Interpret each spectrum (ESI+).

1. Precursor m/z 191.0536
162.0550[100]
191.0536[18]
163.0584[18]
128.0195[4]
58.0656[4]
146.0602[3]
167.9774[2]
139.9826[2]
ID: Likely formula C10H7NO3 ([M+H]+, ion C10H8NO3+). Class: Quinolines and derivatives. What was isolated is the M+1 isotope of that ion. Retention time: 91 s.

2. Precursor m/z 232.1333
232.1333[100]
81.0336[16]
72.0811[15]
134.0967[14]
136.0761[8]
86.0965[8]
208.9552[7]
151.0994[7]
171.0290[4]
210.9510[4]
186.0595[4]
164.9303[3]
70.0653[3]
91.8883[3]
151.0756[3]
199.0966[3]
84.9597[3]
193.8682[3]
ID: Likely formula C14H17NO2 ([M+H]+, ion C14H18NO2+). Retention time: 77 s.
Fragment ions: 70.0653 = C4H8N+ | 72.0811 = C4H10N+ | 81.0336 = C5H5O+ | 86.0965 = C5H12N+ | 134.0967 = C9H12N+ | 136.0761 = C8H10NO+ | 151.0756 = C9H11O2+ | 151.0994 = C9H13NO+• | 232.1333 = precursor

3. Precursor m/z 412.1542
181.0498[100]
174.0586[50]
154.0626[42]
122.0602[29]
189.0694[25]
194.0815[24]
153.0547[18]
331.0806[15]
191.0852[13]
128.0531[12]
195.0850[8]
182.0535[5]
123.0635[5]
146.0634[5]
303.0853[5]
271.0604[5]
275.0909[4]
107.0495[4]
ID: By mass alone: 153.0547 C8H9O3+, 122.0602 C7H8NO+. Tentative formulas, best first: C18H26N3O6S+ 0.17. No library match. Retention time: 83 s.

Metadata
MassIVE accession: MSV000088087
